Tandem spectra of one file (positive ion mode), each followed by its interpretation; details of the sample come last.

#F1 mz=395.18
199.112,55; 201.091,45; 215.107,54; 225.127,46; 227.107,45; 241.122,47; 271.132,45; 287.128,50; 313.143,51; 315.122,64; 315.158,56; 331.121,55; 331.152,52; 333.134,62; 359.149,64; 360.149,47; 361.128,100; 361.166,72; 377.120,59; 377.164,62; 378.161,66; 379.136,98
Probably not a sample metabolite as such: calcium adduct ion, CaC13H34NO8Na+. (p = 0.61). Eluted at 4.5 min.

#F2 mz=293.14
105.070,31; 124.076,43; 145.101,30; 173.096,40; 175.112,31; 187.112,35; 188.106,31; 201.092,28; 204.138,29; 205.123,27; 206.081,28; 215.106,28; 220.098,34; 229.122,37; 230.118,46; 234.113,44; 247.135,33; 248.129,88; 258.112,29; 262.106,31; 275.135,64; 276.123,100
Probably not a sample metabolite as such: calcium adduct ion, CaC13H23N3O2+. (p = 0.52). Eluted at 4.5 min.

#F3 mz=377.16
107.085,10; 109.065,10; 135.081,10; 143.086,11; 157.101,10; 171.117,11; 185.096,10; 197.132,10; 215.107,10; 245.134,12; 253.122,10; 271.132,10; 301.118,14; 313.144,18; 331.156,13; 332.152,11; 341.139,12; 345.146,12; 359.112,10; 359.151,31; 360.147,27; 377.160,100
By mass alone: 171.117 C13H15+, 157.101 C12H13+, 143.086 C11H11+, 107.085 C8H11+. No formula scored well. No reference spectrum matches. Eluted at 4.6 min.

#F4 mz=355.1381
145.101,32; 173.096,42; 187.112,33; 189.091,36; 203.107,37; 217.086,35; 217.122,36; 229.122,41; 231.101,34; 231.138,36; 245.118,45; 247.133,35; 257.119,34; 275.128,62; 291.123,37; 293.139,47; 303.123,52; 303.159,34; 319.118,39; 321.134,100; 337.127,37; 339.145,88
Probably not a sample metabolite as such: calcium adduct ion, CaC15H27N2O3S+. (p = 0.59). Eluted at 4.6 min.

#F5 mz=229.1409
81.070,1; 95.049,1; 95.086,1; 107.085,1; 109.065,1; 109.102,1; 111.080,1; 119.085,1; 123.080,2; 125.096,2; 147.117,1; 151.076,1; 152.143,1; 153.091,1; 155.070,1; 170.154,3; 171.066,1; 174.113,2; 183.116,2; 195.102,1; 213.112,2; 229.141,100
By mass alone: 152.143 C10H18N+. No formula scored well. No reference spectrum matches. Eluted at 4.6 min.

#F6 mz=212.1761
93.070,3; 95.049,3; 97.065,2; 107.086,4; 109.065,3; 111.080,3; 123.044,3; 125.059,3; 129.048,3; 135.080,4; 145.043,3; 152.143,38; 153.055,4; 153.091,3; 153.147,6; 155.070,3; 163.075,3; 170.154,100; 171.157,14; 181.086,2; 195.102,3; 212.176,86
By mass alone: 152.143 C10H18N+. No formula scored well. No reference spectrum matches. Eluted at 4.6 min.

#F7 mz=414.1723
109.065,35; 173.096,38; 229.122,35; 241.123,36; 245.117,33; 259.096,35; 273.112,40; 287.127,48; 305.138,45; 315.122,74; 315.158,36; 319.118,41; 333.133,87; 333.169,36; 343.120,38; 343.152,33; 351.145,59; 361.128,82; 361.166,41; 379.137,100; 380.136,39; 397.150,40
Likely metal adduct ion. (p = 0.61). Eluted at 4.6 min.

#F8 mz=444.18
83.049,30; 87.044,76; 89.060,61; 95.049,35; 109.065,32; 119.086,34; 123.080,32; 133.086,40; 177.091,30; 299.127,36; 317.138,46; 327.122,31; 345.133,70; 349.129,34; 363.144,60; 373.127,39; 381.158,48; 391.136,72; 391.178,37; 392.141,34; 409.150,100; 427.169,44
Likely metal adduct ion. (p = 0.53). Eluted at 4.6 min.

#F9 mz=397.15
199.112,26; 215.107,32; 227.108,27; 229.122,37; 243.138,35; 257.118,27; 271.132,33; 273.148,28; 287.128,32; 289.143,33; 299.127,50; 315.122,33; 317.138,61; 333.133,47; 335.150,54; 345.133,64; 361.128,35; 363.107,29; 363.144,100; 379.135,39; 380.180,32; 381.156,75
Likely metal adduct ion. (p = 0.77). Eluted at 4.6 min.

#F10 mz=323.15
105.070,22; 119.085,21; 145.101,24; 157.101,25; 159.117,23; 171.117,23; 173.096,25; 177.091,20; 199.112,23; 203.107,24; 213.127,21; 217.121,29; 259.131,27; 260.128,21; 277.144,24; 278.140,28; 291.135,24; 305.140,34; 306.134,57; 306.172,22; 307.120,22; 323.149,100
Probably not a sample metabolite as such: calcium adduct ion, CaC14H28O4Na+. (p = 0.58). Eluted at 4.7 min.

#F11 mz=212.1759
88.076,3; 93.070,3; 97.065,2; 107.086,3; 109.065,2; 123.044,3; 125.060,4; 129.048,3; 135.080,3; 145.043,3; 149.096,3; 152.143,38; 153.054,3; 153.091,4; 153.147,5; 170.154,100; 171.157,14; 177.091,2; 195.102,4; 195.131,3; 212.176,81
By mass alone: 152.143 C10H18N+. No formula scored well. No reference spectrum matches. Eluted at 4.7 min.

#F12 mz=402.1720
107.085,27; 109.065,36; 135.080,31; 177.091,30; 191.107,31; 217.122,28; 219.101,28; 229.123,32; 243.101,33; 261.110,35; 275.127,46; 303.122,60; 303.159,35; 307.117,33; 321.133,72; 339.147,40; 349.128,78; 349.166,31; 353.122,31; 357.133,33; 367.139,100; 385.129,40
By mass alone: 107.085 C8H11+. No formula scored well. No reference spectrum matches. Eluted at 4.7 min.

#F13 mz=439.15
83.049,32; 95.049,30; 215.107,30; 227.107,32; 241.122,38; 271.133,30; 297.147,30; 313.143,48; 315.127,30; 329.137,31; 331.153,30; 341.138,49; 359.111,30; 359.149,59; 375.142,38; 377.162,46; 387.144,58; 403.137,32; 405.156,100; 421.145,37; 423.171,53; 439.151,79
No formula scored well. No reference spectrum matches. Eluted at 4.7 min.

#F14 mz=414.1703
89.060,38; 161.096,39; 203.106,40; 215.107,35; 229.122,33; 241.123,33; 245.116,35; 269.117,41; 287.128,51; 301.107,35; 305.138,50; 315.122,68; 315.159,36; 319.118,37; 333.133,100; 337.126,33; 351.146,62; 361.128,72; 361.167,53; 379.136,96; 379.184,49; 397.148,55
Likely metal adduct ion. (p = 0.71). Eluted at 4.7 min.

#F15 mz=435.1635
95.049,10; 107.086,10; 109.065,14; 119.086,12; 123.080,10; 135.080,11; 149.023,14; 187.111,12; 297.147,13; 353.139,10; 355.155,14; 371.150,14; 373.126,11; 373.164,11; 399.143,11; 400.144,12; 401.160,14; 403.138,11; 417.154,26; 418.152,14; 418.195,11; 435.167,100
By mass alone: 119.086 C9H11+, 107.086 C8H11+. No formula scored well. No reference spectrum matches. Eluted at 4.7 min.

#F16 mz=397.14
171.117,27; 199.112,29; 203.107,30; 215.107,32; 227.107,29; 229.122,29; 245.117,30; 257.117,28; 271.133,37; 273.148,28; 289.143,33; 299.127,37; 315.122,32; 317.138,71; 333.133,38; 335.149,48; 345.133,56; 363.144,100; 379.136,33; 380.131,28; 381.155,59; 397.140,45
Likely metal adduct ion. (p = 0.70). Eluted at 4.8 min.

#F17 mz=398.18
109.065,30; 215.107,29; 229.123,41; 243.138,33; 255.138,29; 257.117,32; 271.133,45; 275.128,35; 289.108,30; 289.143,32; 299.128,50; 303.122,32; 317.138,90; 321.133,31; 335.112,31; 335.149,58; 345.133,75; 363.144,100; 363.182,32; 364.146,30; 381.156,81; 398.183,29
No formula scored well. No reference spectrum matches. Eluted at 4.8 min.

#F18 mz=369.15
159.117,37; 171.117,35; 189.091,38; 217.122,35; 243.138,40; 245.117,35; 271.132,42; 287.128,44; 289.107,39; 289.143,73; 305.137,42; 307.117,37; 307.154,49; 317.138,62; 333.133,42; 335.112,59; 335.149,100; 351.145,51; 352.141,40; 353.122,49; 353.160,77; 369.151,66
By mass alone: 171.117 C13H15+, 159.117 C12H15+. No formula scored well. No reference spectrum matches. Eluted at 4.8 min.

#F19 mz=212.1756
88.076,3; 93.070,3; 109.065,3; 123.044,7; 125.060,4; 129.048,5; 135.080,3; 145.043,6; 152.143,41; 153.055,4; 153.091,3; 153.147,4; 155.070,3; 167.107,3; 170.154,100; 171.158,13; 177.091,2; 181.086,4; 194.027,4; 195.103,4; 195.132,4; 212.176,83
By mass alone: 152.143 C10H18N+. No formula scored well. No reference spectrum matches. Eluted at 4.8 min.

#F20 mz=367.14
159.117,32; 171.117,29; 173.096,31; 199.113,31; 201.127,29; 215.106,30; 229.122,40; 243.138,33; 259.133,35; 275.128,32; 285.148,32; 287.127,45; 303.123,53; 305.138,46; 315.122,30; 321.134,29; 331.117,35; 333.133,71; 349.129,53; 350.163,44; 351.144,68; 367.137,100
Likely metal adduct ion. (p = 0.66). Eluted at 4.8 min.

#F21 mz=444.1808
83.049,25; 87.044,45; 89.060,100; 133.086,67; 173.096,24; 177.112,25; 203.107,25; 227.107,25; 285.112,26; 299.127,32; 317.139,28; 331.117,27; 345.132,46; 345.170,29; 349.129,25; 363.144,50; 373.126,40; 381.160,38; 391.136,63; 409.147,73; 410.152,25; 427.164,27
By mass alone: 89.060 C4H9O2+, 87.044 C4H7O2+. Often a marker: 89.060 (polyethylene glycol unit); isomers are possible. No formula scored well. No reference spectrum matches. Eluted at 4.8 min.

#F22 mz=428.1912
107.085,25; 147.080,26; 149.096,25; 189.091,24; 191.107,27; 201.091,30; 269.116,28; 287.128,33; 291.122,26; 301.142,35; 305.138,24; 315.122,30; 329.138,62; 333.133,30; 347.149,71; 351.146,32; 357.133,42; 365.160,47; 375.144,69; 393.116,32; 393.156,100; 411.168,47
By mass alone: 107.085 C8H11+. No formula scored well. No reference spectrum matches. Eluted at 4.9 min.

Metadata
Source given for the study: environmental samples
MS platform: Q Exactive
Preparation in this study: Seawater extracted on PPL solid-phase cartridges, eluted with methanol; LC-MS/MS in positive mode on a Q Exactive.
Sample metadata: extract: PPL solid-phase extraction; method: positive mode; material: seawater dissolved organic matter
Title: Marine DOM Hawaii K-Bay Survey
Keywords: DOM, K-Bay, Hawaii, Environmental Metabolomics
